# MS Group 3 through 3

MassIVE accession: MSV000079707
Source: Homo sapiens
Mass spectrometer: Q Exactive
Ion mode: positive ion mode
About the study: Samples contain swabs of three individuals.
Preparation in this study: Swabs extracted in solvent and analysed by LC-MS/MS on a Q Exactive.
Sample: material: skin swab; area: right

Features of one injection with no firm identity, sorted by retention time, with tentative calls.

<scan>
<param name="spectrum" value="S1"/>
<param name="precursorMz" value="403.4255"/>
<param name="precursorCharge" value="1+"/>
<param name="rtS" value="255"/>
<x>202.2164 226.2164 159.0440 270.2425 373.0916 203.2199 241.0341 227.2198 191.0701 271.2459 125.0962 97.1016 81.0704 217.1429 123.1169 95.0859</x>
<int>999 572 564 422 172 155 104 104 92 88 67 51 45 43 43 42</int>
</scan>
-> The ion at 202.2164 would be the monomer if this is a proton-bound dimer. Fragments with one fitting formula: 125.0962 C8H13O+, 97.1016 C7H13+. Formula: undetermined. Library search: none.

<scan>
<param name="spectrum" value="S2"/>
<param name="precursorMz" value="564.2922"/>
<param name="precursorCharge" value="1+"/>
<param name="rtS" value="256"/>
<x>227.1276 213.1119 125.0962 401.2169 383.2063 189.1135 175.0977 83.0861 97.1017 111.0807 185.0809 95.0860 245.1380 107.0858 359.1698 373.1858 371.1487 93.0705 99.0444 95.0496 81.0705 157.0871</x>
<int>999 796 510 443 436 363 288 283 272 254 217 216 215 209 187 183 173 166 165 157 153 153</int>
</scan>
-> Fragments with one fitting formula: 125.0962 C8H13O+, 111.0807 C7H11O+, 107.0858 C8H11+, 99.0444 C5H7O2+, 97.1017 C7H13+, 95.0860 C7H11+, 95.0496 C6H7O+, 93.0705 C7H9+, 83.0861 C6H11+, 81.0705 C6H9+. Candidate ion formulas, none certain: C31H43NNaO7+ 0.09. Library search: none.

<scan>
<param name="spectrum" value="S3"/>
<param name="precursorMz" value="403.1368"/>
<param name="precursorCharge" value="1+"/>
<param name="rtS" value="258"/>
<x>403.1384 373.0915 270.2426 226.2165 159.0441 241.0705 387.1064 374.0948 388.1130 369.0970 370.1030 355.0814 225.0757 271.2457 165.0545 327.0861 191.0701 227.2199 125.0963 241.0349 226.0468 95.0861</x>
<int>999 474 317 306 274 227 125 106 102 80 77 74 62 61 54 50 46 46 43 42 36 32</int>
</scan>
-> Fragments with one fitting formula: 125.0963 C8H13O+, 95.0861 C7H11+. Formula: undetermined. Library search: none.

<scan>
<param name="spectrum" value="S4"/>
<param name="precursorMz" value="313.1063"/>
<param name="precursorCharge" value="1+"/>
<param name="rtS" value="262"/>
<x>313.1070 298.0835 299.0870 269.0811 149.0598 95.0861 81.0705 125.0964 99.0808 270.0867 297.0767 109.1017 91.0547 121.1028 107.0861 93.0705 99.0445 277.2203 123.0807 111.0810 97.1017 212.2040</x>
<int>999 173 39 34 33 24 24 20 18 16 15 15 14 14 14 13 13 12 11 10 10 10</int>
<ann>"C18H17O5+ (precursor)" "C17H14O5+•" "" "C16H13O4+ (C2H4O lost)" "C9H9O2+ (C9H8O3 lost)" "C7H11+" "C6H9+" "" "C6H11O+" "" "C17H13O5+ (CH4 lost)" "" "C7H7+" "" "C8H11+" "C7H9+" "C5H7O2+" "" "" "C7H11O+" "" ""</ann>
</scan>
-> Best ion formula, uncertain: C18H17O5+. Confidence 0.60.

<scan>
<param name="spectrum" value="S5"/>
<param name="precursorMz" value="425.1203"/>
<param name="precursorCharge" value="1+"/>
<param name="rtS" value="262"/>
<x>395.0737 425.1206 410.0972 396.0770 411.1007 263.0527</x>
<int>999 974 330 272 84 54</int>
<ann>"C19H16NaO8+ (C2H6 lost)" "C21H22NaO8+ (precursor)" "C20H19NaO8+•" "" "" "C11H12NaO6+ (C10H10O2 lost)"</ann>
</scan>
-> Likely Nobiletin, COc1ccc(-c2cc(=O)c3c(OC)c(OC)c(OC)c(OC)c3o2)cc1OC (C21H22O8, [M+Na]+). Confidence 0.72.
Possible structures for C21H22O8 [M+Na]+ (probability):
  Nobiletin, COc1ccc(-c2cc(=O)c3c(OC)c(OC)c(OC)c(OC)c3o2)cc1OC: 72%
  something else: 28%

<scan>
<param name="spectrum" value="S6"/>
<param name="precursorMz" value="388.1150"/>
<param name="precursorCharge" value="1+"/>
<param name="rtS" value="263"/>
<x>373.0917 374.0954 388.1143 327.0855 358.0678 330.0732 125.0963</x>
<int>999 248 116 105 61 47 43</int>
<ann>"C20H16NNaO5+•" "" "C21H19NNaO5+ (precursor)" "" "C19H13NNaO5+ (C2H6 lost)" "C18H13NNaO4+ (C3H6O lost)" "C8H13O+"</ann>
</scan>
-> Best ion formula, uncertain: C21H19NNaO5+. Confidence 0.57.

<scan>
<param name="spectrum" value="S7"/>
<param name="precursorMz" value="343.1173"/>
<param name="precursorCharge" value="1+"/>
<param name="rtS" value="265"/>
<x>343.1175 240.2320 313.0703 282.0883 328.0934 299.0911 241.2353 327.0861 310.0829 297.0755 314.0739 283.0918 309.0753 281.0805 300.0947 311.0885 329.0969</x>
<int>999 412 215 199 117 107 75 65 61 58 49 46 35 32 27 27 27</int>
<ann>"C19H19O6+ (precursor)" "" "C17H13O6+ (C2H6 lost)" "C17H14O4+•" "C18H16O6+•" "C17H15O5+ (C2H4O lost)" "" "C18H15O6+ (CH4 lost)" "C18H14O5+•" "C17H13O5+ (C2H6O lost)" "" "" "C18H13O5+ (CH6O lost)" "C17H13O4+ (C2H6O2 lost)" "" "" ""</ann>
</scan>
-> Ion C19H19O6+, likely [M+H]+ of C19H18O6; structure open. Confidence 1.00.
Possible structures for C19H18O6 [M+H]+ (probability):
  zapotin, COc1cccc(OC)c1-c1cc(=O)c2c(OC)c(OC)ccc2o1: 6%
  Scutellarein tetramethyl ether, COc1ccc(-c2cc(=O)c3c(OC)c(OC)c(OC)cc3o2)cc1: 5%
  7-hydroxy-5-methyl-2-(3,4,5-trimethoxyphenyl)chromen-4-one, COc1cc(-c2cc(=O)c3c(C)cc(O)cc3o2)cc(OC)c1OC: 4%
  7,3',4',5'-tetramethoxyflavone, COc1ccc2c(=O)cc(-c3cc(OC)c(OC)c(OC)c3)oc2c1: 3%
  something else: 82%

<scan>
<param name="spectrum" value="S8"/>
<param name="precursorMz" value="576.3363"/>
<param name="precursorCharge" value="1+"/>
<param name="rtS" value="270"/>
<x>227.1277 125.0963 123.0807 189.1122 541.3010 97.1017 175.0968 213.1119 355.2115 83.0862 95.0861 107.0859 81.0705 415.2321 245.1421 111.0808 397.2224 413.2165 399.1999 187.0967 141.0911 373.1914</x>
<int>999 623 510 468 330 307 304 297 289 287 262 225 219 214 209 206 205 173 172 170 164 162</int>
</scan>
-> Neutral losses: H2O + NH3 to 541.3010. Fragments with one fitting formula: 141.0911 C8H13O2+, 125.0963 C8H13O+, 111.0808 C7H11O+, 107.0859 C8H11+, 97.1017 C7H13+, 95.0861 C7H11+, 83.0862 C6H11+, 81.0705 C6H9+. Candidate ion formulas, none certain: C28H50NO11+ 0.24. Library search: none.

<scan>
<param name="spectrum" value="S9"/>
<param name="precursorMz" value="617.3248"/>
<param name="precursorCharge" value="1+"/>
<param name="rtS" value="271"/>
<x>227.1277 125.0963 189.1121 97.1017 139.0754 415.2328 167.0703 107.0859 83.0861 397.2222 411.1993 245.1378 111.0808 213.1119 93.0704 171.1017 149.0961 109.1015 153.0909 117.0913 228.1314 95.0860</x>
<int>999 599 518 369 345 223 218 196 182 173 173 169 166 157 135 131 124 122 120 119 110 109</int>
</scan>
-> Fragments with one fitting formula: 171.1017 C9H15O3+, 149.0961 C10H13O+, 125.0963 C8H13O+, 117.0913 C6H13O2+, 111.0808 C7H11O+, 109.1015 C8H13+, 107.0859 C8H11+, 97.1017 C7H13+, 95.0860 C7H11+, 93.0704 C7H9+, 83.0861 C6H11+. Formula: undetermined. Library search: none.

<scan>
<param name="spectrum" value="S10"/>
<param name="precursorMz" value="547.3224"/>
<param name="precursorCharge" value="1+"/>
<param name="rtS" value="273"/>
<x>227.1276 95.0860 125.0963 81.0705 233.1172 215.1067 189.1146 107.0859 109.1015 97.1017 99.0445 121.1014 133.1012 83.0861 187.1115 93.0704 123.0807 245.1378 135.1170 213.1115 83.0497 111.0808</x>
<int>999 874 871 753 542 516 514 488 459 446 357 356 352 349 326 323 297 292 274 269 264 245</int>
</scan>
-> Candidate ion formulas, none certain: C26H47N2O10+ 0.52. Assuming C26H47N2O10+: main product ions: 245.1378 C12H21O5+, 233.1172 C14H17O3+, 227.1276 C12H19O4+, 215.1067 C14H15O2+, 213.1115 C11H17O4+, 187.1115 C13H15O+, 135.1170 C10H15+, 133.1012 C10H13+, 125.0963 C8H13O+, 121.1014 C9H13+, 111.0808 C7H11O+, 109.1015 C8H13+, 107.0859 C8H11+, 99.0445 C5H7O2+, 97.1017 C7H13+, 95.0860 C7H11+, 93.0704 C7H9+, 83.0861 C6H11+, 83.0497 C5H7O+, 81.0705 C6H9+. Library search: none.

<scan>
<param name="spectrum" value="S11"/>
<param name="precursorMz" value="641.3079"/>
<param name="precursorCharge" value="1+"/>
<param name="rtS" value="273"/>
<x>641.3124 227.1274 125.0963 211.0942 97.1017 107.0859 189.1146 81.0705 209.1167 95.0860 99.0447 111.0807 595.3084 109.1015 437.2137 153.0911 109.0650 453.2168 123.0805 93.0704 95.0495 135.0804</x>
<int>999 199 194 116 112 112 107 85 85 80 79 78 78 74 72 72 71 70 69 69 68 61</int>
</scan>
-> Fragments with one fitting formula: 135.0804 C9H11O+, 125.0963 C8H13O+, 111.0807 C7H11O+, 109.1015 C8H13+, 109.0650 C7H9O+, 107.0859 C8H11+, 99.0447 C5H7O2+, 97.1017 C7H13+, 95.0860 C7H11+, 95.0495 C6H7O+, 93.0704 C7H9+, 81.0705 C6H9+. Formula: undetermined. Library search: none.

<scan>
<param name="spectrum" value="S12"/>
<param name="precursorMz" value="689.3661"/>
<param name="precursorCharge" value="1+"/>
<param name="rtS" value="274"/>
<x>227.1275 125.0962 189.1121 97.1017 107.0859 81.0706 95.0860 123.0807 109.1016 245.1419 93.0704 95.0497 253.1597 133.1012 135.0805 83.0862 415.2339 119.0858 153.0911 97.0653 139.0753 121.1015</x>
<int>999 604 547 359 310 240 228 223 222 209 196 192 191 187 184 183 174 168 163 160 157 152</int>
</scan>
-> Fragments with one fitting formula: 135.0805 C9H11O+, 133.1012 C10H13+, 125.0962 C8H13O+, 121.1015 C9H13+, 119.0858 C9H11+, 109.1016 C8H13+, 107.0859 C8H11+, 97.1017 C7H13+, 97.0653 C6H9O+, 95.0860 C7H11+, 95.0497 C6H7O+, 93.0704 C7H9+, 83.0862 C6H11+, 81.0706 C6H9+. Candidate ion formulas, none certain: C39H54NaO9+ 0.17. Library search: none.

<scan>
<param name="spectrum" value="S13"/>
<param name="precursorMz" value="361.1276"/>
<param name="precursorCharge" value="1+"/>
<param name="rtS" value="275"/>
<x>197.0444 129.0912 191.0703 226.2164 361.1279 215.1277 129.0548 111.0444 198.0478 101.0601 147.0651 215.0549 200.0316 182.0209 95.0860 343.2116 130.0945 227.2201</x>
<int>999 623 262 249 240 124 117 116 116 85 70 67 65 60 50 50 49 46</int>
<ann>"C9H9O5+ (C10H12O2 lost)" "C7H13O2+" "C11H11O3+ (C8H10O4 lost)" "" "C19H21O7+ (precursor)" "" "C6H9O3+" "C6H7O2+" "" "C5H9O2+" "C6H11O4+" "C9H11O6+ (C10H10O lost)" "" "" "C7H11+" "" "" ""</ann>
</scan>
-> Ion C19H21O7+, likely [M+H]+ of C19H20O7; structure open. Confidence 0.80.

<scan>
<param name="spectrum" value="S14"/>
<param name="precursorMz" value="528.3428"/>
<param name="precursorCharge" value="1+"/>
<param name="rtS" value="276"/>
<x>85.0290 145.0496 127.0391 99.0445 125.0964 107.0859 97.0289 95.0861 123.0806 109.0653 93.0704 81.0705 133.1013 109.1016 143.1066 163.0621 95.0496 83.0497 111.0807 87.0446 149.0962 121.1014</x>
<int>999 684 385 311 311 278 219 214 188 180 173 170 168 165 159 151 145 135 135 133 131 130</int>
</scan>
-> Fragments with one fitting formula: 149.0962 C10H13O+, 143.1066 C8H15O2+, 133.1013 C10H13+, 127.0391 C6H7O3+, 125.0964 C8H13O+, 121.1014 C9H13+, 111.0807 C7H11O+, 109.1016 C8H13+, 109.0653 C7H9O+, 107.0859 C8H11+, 99.0445 C5H7O2+, 97.0289 C5H5O2+, 95.0861 C7H11+, 95.0496 C6H7O+, 93.0704 C7H9+, 87.0446 C4H7O2+, 85.0290 C4H5O2+, 83.0497 C5H7O+, 81.0705 C6H9+. Candidate ion formulas, none certain: C30H46N3O5+ 0.42; C26H52NNaO6P+ 0.11. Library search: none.

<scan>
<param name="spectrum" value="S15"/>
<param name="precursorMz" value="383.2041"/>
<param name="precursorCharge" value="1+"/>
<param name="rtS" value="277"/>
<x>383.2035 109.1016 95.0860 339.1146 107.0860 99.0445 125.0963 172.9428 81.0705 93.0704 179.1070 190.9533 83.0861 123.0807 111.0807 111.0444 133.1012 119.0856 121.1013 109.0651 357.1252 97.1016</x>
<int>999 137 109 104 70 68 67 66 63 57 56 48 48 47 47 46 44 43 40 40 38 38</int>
<ann>"C18H32NaO7+ (precursor)" "C8H13+" "C7H11+" "" "C8H11+" "C5H7O2+" "C8H13O+" "" "C6H9+" "C7H9+" "C11H15O2+" "" "C6H11+" "" "C7H11O+" "C6H7O2+" "C10H13+" "C9H11+" "C9H13+" "C7H9O+" "" "C7H13+"</ann>
</scan>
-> Best ion formula, uncertain: C18H32NaO7+. The call may need more than this one scan. Confidence 0.62.
Possible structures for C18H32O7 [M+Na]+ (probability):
  Tributyl citrate, CCCCOC(=O)CC(O)(CC(=O)OCCCC)C(=O)OCCCC: 43%
  something else: 57%
